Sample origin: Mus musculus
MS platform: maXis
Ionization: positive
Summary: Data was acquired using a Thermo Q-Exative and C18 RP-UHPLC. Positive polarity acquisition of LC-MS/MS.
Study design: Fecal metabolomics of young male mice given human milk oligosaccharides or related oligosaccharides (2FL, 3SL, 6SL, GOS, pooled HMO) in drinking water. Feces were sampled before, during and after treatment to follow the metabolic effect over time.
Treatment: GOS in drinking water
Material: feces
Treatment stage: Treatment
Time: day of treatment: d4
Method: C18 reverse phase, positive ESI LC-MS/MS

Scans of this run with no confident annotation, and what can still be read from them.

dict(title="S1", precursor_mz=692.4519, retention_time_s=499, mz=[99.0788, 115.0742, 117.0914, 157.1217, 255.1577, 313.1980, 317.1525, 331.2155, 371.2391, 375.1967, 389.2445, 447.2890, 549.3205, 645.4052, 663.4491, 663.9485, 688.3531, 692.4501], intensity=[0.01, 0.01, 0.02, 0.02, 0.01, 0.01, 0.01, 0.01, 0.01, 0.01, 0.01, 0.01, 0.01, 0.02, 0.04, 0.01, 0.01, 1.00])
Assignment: Low-mass fragments fit 117.0914 C6H13O2+. No formula scored well. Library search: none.

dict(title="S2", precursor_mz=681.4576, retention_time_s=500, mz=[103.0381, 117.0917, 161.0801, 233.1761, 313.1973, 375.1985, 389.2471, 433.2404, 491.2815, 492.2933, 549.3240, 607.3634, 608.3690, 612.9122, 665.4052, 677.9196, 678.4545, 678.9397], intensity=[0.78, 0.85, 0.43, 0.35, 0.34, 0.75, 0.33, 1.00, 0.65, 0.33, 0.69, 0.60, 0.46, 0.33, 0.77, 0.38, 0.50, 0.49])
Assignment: Low-mass fragments fit 117.0917 C6H13O2+, 103.0381 C4H7O3+. No formula scored well. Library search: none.

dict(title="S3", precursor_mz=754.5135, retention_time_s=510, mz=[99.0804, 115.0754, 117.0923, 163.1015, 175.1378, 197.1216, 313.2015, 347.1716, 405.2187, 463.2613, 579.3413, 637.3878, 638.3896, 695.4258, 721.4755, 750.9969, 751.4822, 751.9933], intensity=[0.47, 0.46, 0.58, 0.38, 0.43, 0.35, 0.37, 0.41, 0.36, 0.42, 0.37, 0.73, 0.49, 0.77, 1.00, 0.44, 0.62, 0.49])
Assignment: No formula scored well. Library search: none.

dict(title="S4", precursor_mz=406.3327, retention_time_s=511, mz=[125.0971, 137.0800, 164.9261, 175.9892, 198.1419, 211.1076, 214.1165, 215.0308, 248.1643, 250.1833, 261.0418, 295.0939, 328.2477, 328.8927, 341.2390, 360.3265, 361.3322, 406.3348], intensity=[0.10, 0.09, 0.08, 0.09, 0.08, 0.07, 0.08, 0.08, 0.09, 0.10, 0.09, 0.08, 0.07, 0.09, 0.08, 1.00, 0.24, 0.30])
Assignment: Ion formula probably C25H44NO3+.
Peaks: 248.1643 C15H22NO2+; 360.3265 C24H42NO+ (loss of CH2O2); 406.3348 C25H44NO3+ precursor

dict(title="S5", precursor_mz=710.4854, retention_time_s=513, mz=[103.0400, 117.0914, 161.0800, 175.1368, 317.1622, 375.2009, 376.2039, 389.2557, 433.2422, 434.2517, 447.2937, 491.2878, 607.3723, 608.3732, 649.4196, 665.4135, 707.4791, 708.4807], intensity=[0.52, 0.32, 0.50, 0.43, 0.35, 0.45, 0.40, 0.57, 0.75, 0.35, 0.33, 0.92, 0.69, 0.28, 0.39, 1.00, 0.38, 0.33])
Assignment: Low-mass fragments fit 117.0914 C6H13O2+. No formula scored well. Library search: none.

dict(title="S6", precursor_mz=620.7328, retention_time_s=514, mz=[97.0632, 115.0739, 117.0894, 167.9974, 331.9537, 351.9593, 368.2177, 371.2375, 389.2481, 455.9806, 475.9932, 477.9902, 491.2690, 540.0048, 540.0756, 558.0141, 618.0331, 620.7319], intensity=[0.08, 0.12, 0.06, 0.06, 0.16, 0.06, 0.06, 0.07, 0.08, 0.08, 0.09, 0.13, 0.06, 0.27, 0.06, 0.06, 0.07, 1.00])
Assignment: Reads as inorganic or metal-containing ion. This scan alone may not settle the call.

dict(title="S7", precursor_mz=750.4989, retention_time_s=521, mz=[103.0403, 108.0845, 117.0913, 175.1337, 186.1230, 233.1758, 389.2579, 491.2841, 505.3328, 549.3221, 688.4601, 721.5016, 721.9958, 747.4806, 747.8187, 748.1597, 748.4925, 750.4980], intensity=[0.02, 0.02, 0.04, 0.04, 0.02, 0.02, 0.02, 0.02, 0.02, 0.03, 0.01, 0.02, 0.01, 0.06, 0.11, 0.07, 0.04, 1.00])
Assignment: Low-mass fragments fit 117.0913 C6H13O2+. No formula scored well. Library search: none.

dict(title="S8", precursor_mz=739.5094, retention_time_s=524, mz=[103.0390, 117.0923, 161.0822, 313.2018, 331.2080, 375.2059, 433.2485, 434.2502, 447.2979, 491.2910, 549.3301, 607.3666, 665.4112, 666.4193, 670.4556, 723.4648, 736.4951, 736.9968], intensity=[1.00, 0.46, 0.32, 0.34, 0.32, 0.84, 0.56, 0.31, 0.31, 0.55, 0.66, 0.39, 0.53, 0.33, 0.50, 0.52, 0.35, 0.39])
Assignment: Low-mass fragments fit 103.0390 C4H7O3+. No formula scored well. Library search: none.

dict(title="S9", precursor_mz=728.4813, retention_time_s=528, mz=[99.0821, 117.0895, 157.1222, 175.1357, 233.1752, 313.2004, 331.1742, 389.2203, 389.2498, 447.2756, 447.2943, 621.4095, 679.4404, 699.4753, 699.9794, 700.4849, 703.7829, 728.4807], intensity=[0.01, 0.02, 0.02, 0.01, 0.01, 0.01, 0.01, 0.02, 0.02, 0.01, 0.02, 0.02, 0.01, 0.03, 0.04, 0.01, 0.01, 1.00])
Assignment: Losses from the precursor: CO to 700.4849. No formula scored well. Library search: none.

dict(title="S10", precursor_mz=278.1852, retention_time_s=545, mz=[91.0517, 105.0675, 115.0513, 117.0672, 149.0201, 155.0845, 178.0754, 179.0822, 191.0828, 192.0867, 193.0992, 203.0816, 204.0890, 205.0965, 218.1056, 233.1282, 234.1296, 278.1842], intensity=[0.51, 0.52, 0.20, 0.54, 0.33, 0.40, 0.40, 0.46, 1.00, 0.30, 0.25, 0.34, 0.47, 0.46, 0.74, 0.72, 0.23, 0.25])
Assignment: Low-mass fragments fit 155.0845 C12H11+. No formula scored well. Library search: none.

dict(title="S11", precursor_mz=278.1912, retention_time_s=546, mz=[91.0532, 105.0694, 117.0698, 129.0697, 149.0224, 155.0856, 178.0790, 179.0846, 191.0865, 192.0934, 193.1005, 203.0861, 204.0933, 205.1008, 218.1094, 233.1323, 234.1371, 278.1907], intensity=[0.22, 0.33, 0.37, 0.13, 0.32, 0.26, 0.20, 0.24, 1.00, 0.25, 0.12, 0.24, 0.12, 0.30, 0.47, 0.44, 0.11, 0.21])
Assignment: Ion formula C20H24N+; adduct and structure open. Likely class: Dibenzocycloheptenes.
Peaks: 91.0532 C7H7+; 105.0694 C8H9+; 117.0698 C9H9+; 129.0697 C10H9+; 155.0856 C12H11+; 179.0846 C14H11+ (loss of C6H13N); 192.0934 C15H12+•; 193.1005 C15H13+ (loss of C5H11N); 204.0933 C16H12+•; 205.1008 C16H13+ (loss of C4H11N); 218.1094 C17H14+•; 233.1323 C18H17+ (loss of C2H7N); 278.1907 C20H24N+ precursor

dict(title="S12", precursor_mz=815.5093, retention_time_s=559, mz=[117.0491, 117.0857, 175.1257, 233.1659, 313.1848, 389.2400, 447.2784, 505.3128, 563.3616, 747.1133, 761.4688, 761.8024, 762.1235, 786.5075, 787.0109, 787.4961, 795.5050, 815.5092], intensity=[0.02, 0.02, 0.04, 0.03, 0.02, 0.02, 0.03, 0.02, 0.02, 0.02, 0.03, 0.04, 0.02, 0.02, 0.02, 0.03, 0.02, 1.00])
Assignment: Losses from the precursor: HF to 795.5050. No formula scored well. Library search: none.

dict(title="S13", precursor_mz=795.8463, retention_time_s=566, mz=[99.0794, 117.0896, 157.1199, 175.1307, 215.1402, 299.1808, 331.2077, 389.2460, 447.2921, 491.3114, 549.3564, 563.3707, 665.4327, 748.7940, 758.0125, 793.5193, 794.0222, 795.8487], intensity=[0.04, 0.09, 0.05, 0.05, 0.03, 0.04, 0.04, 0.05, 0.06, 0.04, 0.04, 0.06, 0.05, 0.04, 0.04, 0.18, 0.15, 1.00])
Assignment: No formula scored well. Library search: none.

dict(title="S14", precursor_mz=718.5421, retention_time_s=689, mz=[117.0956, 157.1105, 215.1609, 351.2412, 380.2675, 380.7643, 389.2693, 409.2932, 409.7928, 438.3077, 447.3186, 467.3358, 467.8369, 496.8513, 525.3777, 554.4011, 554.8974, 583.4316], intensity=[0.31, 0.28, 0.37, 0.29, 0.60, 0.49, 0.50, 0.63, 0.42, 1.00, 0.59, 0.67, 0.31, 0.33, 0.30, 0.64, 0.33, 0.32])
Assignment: Ion formula probably C39H77NO8P+. This scan alone may not settle the call.

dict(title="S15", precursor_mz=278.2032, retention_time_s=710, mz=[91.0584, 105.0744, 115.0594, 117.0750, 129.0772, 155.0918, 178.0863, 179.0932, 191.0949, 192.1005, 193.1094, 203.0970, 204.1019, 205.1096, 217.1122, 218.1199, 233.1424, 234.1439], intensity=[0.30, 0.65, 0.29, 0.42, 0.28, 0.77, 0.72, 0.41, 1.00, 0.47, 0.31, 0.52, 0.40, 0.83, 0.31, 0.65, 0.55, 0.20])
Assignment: No formula scored well. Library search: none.

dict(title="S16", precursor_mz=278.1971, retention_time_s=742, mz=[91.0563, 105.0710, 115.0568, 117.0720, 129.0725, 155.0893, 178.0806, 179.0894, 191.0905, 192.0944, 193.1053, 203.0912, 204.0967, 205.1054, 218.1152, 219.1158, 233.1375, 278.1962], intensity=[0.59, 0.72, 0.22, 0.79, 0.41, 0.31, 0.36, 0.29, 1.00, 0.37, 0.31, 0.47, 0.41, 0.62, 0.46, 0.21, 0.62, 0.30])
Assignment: Losses from the precursor: C2H7N to 233.1375. No formula scored well. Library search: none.

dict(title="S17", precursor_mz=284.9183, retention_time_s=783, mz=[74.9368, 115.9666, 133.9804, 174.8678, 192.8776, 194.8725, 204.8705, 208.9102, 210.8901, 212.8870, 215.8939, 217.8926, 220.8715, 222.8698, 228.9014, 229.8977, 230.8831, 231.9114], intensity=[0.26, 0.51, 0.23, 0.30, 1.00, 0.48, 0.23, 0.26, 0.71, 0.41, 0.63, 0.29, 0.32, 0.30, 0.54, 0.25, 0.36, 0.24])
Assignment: Reads as inorganic or metal-containing ion. This scan alone may not settle the call.

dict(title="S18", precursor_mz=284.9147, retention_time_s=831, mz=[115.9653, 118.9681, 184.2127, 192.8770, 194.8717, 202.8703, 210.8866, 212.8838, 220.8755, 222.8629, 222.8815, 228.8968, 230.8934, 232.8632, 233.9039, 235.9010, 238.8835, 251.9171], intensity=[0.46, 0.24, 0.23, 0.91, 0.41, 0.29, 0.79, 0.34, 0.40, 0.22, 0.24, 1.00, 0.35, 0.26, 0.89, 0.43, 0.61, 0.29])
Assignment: Reads as inorganic or metal-containing ion. This scan alone may not settle the call.

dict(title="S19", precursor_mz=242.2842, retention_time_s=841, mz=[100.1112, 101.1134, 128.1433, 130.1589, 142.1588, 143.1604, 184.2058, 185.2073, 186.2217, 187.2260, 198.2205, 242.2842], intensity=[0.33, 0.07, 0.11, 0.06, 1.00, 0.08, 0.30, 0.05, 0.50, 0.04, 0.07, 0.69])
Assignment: [M]+ of C16H36N, probably Tetrabutylammonium, CCCC[N+](CCCC)(CCCC)CCCC. Likely class: Organonitrogen compounds.
Peaks: 100.1112 C6H14N+; 128.1433 C8H18N+; 130.1589 C8H20N+; 142.1588 C9H20N+; 184.2058 C12H26N+ (loss of C4H10); 186.2217 C12H28N+ (loss of C4H8); 198.2205 C13H28N+ (loss of C3H8); 242.2842 C16H36N+ precursor
Ranked candidates for C16H36N [M]+: Tetrabutylammonium, CCCC[N+](CCCC)(CCCC)CCCC 0.80; not listed 0.20
